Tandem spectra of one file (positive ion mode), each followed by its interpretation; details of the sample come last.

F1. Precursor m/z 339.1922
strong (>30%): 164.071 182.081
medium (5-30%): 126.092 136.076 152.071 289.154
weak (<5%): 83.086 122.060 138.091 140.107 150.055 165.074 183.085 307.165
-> Ion formula C20H28NaO3+; adduct and structure open. This ion alone may not settle the call. Some main peaks are unassigned, so the spectrum may be mixed. Eluted at 3.3 min.

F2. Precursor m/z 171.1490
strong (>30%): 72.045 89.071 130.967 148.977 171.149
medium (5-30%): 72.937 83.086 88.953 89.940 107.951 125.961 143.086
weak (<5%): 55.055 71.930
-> Ion formula probably C9H19N2O+. Some main peaks are unassigned, so the spectrum may be mixed. Eluted at 3.3 min.

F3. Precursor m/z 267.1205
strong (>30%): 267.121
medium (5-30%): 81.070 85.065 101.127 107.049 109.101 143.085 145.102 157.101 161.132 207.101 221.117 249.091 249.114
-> Ion formula probably C12H20NaO5+. This spectrum alone may not be enough to confirm it. Confidence 0.53. Eluted at 3.3 min.
Peak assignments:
- 81.070 C6H9+
- 85.065 C5H9O+
- 107.049 C7H7O+
- 109.101 C8H13+
- 143.085 C11H11+
- 145.102 C11H13+
- 207.101 C12H15O3+ loss of H5NaO2
- 267.121 C12H20NaO5+ (precursor)

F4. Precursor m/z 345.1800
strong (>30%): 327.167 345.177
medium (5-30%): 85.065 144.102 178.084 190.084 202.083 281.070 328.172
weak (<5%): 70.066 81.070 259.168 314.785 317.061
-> Low-mass fragments fit 144.102 C7H14NO2+, 85.065 C5H9O+. Eluted at 3.3 min.

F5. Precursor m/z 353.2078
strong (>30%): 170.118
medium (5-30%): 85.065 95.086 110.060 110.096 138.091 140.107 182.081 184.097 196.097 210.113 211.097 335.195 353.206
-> Ranked ion formulas (unconfirmed): C18H29N2O5+ (score 0.73, explains 86%). The first would be C18H28N2O5 as [M+H]+. Under C18H29N2O5+: assigned ions: 211.097 C11H15O4+, 210.113 C11H16NO3+, 196.097 C10H14NO3+, 184.097 C9H14NO3+, 182.081 C9H12NO3+, 170.118 C9H16NO2+, 140.107 C8H14NO+, 138.091 C8H12NO+, 110.096 C7H12N+, 110.060 C6H8NO+, 95.086 C7H11+, 85.065 C5H9O+. Eluted at 3.3 min.

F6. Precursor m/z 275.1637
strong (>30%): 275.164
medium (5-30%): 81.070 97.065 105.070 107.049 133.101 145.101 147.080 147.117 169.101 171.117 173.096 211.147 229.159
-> [M+H]+ of C17H22O3; a weak lead is CC12CCCC3(OC1=O)C2CC=C1CC(=O)CCC13C or something close to it. Confidence 0.50. Eluted at 3.4 min.
Peak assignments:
- 81.070 C6H9+
- 97.065 C6H9O+
- 105.070 C8H9+
- 107.049 C7H7O+
- 133.101 C10H13+
- 145.101 C11H13+
- 147.080 C10H11O+
- 147.117 C11H15+
- 169.101 C13H13+
- 171.117 C13H15+
- 173.096 C12H13O+
- 211.147 C16H19+ loss of CH2O2 + H2O
- 229.159 C16H21O+ loss of CH2O2
- 275.164 C17H23O3+ (precursor)
Structure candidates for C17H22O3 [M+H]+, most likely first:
- CC12CCCC3(OC1=O)C2CC=C1CC(=O)CCC13C, p=0.15
- CC1(C(=O)O)CCCC2(C)C3=CC(=O)CCC3=CCC12, p=0.07
- CC12CCC(=O)C=C1CCC1C2=CCCC1(C)C(=O)O, p=0.06
- CC1C(=O)CCC2(C)C1=CCC1(C(=O)O)CCCC=C21, p=0.05
- not listed, p=0.67

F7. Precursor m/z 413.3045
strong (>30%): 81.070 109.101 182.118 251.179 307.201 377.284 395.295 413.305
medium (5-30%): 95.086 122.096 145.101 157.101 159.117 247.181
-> Ion C27H41O3+, likely [M+H-2H2O]+ of C27H44O5; structure open. Likely class: Steroids and steroid derivatives. Confidence 0.75. Eluted at 3.4 min.
Peak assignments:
- 81.070 C6H9+
- 95.086 C7H11+
- 109.101 C8H13+
- 145.101 C11H13+
- 157.101 C12H13+
- 159.117 C12H15+
- 251.179 C19H23+
- 377.284 C27H37O+ loss of 2 H2O
- 395.295 C27H39O2+ loss of H2O
- 413.305 C27H41O3+ (precursor)

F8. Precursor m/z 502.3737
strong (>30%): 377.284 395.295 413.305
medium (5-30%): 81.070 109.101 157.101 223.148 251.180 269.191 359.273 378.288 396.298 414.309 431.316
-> Ion C27H52NO7+, likely [M+NH4]+ of C27H48O7; structure open. Some main peaks are unassigned, so the spectrum may be mixed. Eluted at 3.4 min.

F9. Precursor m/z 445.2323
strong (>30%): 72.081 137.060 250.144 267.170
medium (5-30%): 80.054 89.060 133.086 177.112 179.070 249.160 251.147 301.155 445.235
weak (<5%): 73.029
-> [M+H]+ of C24H32N2O6; a weak lead is JBIR-94, COc1cc(CCC(=O)NCCCCNC(=O)CCc2ccc(O)c(OC)c2)ccc1O or something close to it. Confidence 0.52. Eluted at 3.4 min.
Peak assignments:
- 72.081 C4H10N+
- 73.029 C3H5O2+
- 137.060 C8H9O2+
- 179.070 C10H11O3+
- 249.160 C14H21N2O2+
- 250.144 C14H20NO3+
- 267.170 C14H23N2O3+
- 301.155 C17H21N2O3+
- 445.235 C24H33N2O6+ (precursor)
Structure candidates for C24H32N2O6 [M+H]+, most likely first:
- JBIR-94, COc1cc(CCC(=O)NCCCCNC(=O)CCc2ccc(O)c(OC)c2)ccc1O, p=0.41
- COc1ccc(CCC(=O)NCCCCNC(=O)CCc2ccc(OC)c(O)c2)cc1O (in silico), p=0.03
- not listed, p=0.56

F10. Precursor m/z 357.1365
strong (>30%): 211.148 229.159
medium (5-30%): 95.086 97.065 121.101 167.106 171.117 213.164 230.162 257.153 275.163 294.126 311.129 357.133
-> Ion C17H25O6S+, likely [M+H]+ of C17H24O6S; structure open. Confidence 0.71. Eluted at 3.4 min.
Peak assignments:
- 95.086 C7H11+
- 97.065 C6H9O+
- 121.101 C9H13+
- 167.106 C10H15O2+
- 171.117 C13H15+
- 211.148 C16H19+
- 213.164 C16H21+
- 229.159 C16H21O+
- 257.153 C17H21O2+ loss of H4O4S
- 357.133 C17H25O6S+ (precursor)

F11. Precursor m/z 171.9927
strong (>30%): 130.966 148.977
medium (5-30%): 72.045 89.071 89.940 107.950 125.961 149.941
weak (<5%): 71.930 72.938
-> Likely inorganic or metal-containing ion. Confidence 0.80. Eluted at 3.4 min.

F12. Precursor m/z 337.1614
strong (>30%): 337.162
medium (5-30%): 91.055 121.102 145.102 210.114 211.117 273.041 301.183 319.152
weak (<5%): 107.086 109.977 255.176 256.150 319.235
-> Ion formula probably C16H26NaO6+. This spectrum alone may not be enough to confirm it. Eluted at 3.4 min.

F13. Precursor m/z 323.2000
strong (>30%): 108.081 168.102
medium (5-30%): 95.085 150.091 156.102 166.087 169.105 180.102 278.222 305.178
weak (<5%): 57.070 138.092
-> Low-mass fragments fit 108.081 C7H10N+, 95.085 C7H11+. Eluted at 3.5 min.

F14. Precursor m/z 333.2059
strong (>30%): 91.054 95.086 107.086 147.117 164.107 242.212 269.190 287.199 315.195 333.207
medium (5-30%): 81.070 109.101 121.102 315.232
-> Ion C20H29O4+, likely [M+H]+ of C20H28O4; structure open. Confidence 0.89. Eluted at 3.5 min.
Peak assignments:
- 81.070 C6H9+
- 91.054 C7H7+
- 95.086 C7H11+
- 107.086 C8H11+
- 109.101 C8H13+
- 121.102 C9H13+
- 147.117 C11H15+
- 269.190 C19H25O+ loss of CH2O2 + H2O
- 315.195 C20H27O3+ loss of H2O
- 333.207 C20H29O4+ (precursor)
Structure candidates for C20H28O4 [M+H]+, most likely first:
- Marrubiin, CC1CC2OC(=O)C3(C)CCCC(C)(C23)C1(O)CCc1ccoc1, p=0.31
- not listed, p=0.69

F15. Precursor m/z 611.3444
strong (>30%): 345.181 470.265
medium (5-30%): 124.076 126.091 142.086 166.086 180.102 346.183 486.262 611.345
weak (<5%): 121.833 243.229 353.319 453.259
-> Ion C33H47N4O7+, likely [M+H]+ of C33H46N4O7; structure open. Likely class: Tetrapyrroles and derivatives. Confidence 0.87. Eluted at 3.5 min.
Peak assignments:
- 124.076 C7H10NO+
- 126.091 C7H12NO+
- 142.086 C7H12NO2+
- 166.086 C9H12NO2+
- 180.102 C10H14NO2+
- 345.181 C19H25N2O4+
- 470.265 C26H36N3O5+
- 611.345 C33H47N4O7+ (precursor)
Structure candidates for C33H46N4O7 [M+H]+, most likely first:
- CCC1C(C=C2NC(Cc3[nH]c(CC4NC(=O)C(C(C)O)=C4C)c(C)c3CCC(=O)O)=C(CCC(=O)O)C2C)NC(=O)C1C, p=0.09
- CCC1C(CC2=NC(Cc3[nH]c(CC4NC(=O)C(CCO)=C4C)c(C)c3CCC(=O)O)C(CCC(=O)O)=C2C)NC(=O)C1C (in silico), p=0.07
- CCC1=C(C)C(Cc2[nH]c(Cc3[nH]c(CC4NC(=O)C(C)C4CCO)c(C)c3CCC(=O)O)c(CCC(=O)O)c2C)NC1=O (in silico), p=0.04
- not listed, p=0.80

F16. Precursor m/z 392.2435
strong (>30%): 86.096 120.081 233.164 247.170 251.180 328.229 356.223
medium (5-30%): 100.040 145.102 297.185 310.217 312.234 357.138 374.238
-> Ion C22H34NO5+, likely [M+H]+ of C22H33NO5; structure open. This scan alone may not settle the call. Confidence 0.81. Eluted at 3.5 min.
Peak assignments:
- 86.096 C5H12N+
- 100.040 C4H6NO2+
- 120.081 C8H10N+
- 145.102 C11H13+
- 247.170 C16H23O2+
- 251.180 C19H23+
- 297.185 C20H25O2+ loss of C2H9NO3
- 310.217 C21H28NO+ loss of CH6O4
- 356.223 C22H30NO3+ loss of 2 H2O

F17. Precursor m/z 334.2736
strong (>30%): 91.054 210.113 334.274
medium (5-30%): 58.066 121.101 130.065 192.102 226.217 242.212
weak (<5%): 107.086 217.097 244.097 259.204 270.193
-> Ion C21H36NO2+, likely [M]+ of C21H36NO2; structure open. Confidence 0.92. Eluted at 3.5 min.
Peak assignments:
- 58.066 C3H8N+
- 91.054 C7H7+
- 107.086 C8H11+
- 121.101 C9H13+
- 130.065 C9H8N+
- 192.102 C11H14NO2+
- 226.217 C14H28NO+
- 242.212 C14H28NO2+ loss of C7H8
- 334.274 C21H36NO2+ (precursor)
Structure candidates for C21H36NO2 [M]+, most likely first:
- C[N+](C)(CCCCCCCCCCCC(=O)O)Cc1ccccc1 (in silico), p=0.22
- not listed, p=0.78

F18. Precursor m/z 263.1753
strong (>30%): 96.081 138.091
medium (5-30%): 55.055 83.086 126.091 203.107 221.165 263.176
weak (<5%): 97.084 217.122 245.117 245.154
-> Ion formula probably C15H23N2O2+. Confidence 0.58. Eluted at 3.5 min.
Peak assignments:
- 55.055 C4H7+
- 83.086 C6H11+
- 96.081 C6H10N+
- 126.091 C7H12NO+
- 138.091 C8H12NO+
- 203.107 C13H15O2+ loss of C2H8N2
- 221.165 C13H21N2O+ loss of C2H2O
- 263.176 C15H23N2O2+ (precursor)

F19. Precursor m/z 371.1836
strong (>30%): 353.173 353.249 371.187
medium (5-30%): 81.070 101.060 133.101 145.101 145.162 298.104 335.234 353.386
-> Ion formula probably C20H28NaO5+. This scan alone may not settle the call. Eluted at 3.5 min.

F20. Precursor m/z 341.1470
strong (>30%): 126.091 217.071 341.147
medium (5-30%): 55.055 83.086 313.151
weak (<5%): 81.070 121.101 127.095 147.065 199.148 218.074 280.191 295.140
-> Ion formula probably C17H22N2NaO4+. This scan alone may not settle the call. Confidence 0.76. Eluted at 3.5 min.
Peak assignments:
- 55.055 C4H7+
- 83.086 C6H11+
- 126.091 C7H12NO+
- 147.065 C6H11O4+
- 217.071 C10H12NNaO3+•
- 313.151 C16H22N2NaO3+ loss of CO
- 341.147 C17H22N2NaO4+ (precursor)

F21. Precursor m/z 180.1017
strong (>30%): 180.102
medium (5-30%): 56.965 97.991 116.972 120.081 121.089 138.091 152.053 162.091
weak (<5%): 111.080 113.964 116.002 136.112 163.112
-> Ion formula probably C10H14NO2+. Confidence 0.59. Eluted at 3.5 min.
Peak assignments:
- 111.080 C7H11O+ loss of C3H3NO
- 120.081 C8H10N+ loss of C2H4O2
- 121.089 C8H11N+•
- 136.112 C9H14N+ loss of CO2
- 138.091 C8H12NO+ loss of C2H2O
- 162.091 C10H12NO+ loss of H2O
- 180.102 C10H14NO2+ (precursor)

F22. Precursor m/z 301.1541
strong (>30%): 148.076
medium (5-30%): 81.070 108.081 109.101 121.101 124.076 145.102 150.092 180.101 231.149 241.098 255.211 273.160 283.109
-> Ion formula probably C17H21N2O3+. Confidence 0.59. Eluted at 3.5 min.
Peak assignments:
- 81.070 C6H9+
- 108.081 C7H10N+
- 109.101 C8H13+
- 121.101 C9H13+
- 124.076 C7H10NO+
- 145.102 C11H13+
- 148.076 C9H10NO+
- 150.092 C9H12NO+
- 180.101 C10H14NO2+
- 231.149 C14H19N2O+ loss of C3H2O2
- 273.160 C16H21N2O2+ loss of CO

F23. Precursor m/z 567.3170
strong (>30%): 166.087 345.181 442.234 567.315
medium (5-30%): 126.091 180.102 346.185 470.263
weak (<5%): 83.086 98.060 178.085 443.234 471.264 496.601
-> Low-mass fragments fit 166.087 C9H12NO2+, 126.091 C7H12NO+. Ranked ion formulas (unconfirmed): C31H43N4O6+ (score 0.09, explains 85%). Eluted at 3.5 min.

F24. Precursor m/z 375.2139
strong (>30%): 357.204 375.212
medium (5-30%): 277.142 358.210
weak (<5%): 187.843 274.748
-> [M+Na]+ of C20H32O5; a weak lead is Prostaglandin E2, CCCCCC(O)C=CC1C(O)CC(=O)C1CC=CCCCC(=O)O or something close to it. Confidence 0.52. Eluted at 3.5 min.
Peak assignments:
- 277.142 C14H22NaO4+ loss of C6H10O
- 357.204 C20H30NaO4+ loss of H2O
- 375.212 C20H32NaO5+ (precursor)
Structure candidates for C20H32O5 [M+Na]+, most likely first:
- Prostaglandin E2, CCCCCC(O)C=CC1C(O)CC(=O)C1CC=CCCCC(=O)O, p=0.47
- PGI2, CCCCCC(O)C=CC1C(O)CC2OC(=CCCCC(=O)O)CC21, p=0.23
- PGD2 (LMFA03010004), CCCCCC(O)C=CC1C(=O)CC(O)C1CC=CCCCC(=O)O, p=0.12
- not listed, p=0.18

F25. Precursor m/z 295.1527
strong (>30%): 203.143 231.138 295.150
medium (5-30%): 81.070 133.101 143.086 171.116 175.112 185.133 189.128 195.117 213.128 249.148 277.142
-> Precursor loses CH2O2 to 249.148, CH2O2 + H2O to 231.138. Ranked ion formulas (unconfirmed): C16H23O5+ (score 0.88, explains 96%). The first would be C16H22O5 as [M+H]+. Under C16H23O5+: peaks explained: 249.148 C15H21O3+, 231.138 C15H19O2+, 213.128 C15H17O+, 203.143 C14H19O+, 195.117 C15H15+, 189.128 C13H17O+, 185.133 C14H17+, 175.112 C12H15O+, 171.116 C13H15+, 143.086 C11H11+, 133.101 C10H13+, 81.070 C6H9+. Eluted at 3.5 min.

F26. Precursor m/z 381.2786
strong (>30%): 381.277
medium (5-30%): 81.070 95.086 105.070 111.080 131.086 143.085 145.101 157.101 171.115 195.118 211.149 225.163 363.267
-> Ion formula probably C26H37O2+. Confidence 0.86. Eluted at 3.6 min.
Peak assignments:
- 81.070 C6H9+
- 95.086 C7H11+
- 105.070 C8H9+
- 111.080 C7H11O+
- 131.086 C10H11+
- 143.085 C11H11+
- 145.101 C11H13+
- 157.101 C12H13+
- 211.149 C16H19+
- 225.163 C17H21+
- 363.267 C26H35O+ loss of H2O
- 381.277 C26H37O2+ (precursor)
Structure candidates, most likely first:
- C=C1C(=CC=C2CCCC3(C)C2CCC3C(C)C=CC=CCO)CC(O)CC1O as [M+H-H2O]+, p=0.24
- CC=C1C(=O)C2C(CCC3(C)C(C(C)CCC(=O)O)CCC23)C2(C)CCC(O)CC12 as [M+H-2H2O]+, p=0.09
- C=CC(=O)CCC(C)C1CCC2C(=CC=C3CC(O)CC(O)C3=C)CCCC21C as [M+H-H2O]+, p=0.07
- not listed, p=0.60

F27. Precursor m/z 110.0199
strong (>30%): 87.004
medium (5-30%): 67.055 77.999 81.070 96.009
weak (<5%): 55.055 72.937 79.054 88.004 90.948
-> Not annotated. Eluted at 3.6 min.

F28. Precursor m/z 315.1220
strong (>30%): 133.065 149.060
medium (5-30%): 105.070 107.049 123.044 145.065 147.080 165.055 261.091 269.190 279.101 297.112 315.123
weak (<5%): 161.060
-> [M+H]+ of C18H18O5; a weak lead is 6-Hydroxyenterolactone, O=C1OCC(Cc2cccc(O)c2)C1Cc1cc(O)ccc1O or something close to it. Likely class: Furanoid lignans. Confidence 0.52. Eluted at 3.6 min.
Peak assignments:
- 105.070 C8H9+
- 107.049 C7H7O+
- 123.044 C7H7O2+
- 133.065 C9H9O+
- 145.065 C10H9O+
- 147.080 C10H11O+
- 149.060 C9H9O2+
- 161.060 C10H9O2+
- 165.055 C9H9O3+
- 261.091 C18H13O2+ loss of 3 H2O
- 279.101 C18H15O3+ loss of 2 H2O
- 297.112 C18H17O4+ loss of H2O
- 315.123 C18H19O5+ (precursor)
Structure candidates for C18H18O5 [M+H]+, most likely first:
- 5-Hydroxyenterolactone, O=C1OCC(Cc2cccc(O)c2)C1Cc1cc(O)cc(O)c1, p=0.26
- 4'-Hydroxyenterolactone, O=C1OCC(Cc2ccc(O)c(O)c2)C1Cc1cccc(O)c1, p=0.10
- 4-Hydroxyenterolactone, O=C1OCC(Cc2cccc(O)c2)C1Cc1ccc(O)c(O)c1, p=0.08
- 6'-Hydroxyenterolactone, O=C1OCC(Cc2cc(O)ccc2O)C1Cc1cccc(O)c1, p=0.04
- 6-Hydroxyenterolactone, O=C1OCC(Cc2cccc(O)c2)C1Cc1cc(O)ccc1O, p=0.04
- not listed, p=0.48

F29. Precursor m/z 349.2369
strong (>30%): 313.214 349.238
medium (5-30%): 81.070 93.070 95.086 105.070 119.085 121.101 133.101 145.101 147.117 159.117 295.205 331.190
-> Ion formula C21H33O4+; adduct and structure open. Confidence 1.00. Eluted at 3.6 min.
Peak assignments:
- 81.070 C6H9+
- 93.070 C7H9+
- 95.086 C7H11+
- 105.070 C8H9+
- 119.085 C9H11+
- 121.101 C9H13+
- 133.101 C10H13+
- 145.101 C11H13+
- 147.117 C11H15+
- 159.117 C12H15+
- 295.205 C21H27O+ loss of 3 H2O
- 349.238 C21H33O4+ (precursor)

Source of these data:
Organism or sample type: Rattus norvegicus
Mass spectrometer: Q Exactive
Preparation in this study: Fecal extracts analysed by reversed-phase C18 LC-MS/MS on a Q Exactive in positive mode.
Treatment: control diet
Material: feces
Setting: normal light-dark cycle
Title: ONR Primary - Rat - fecal
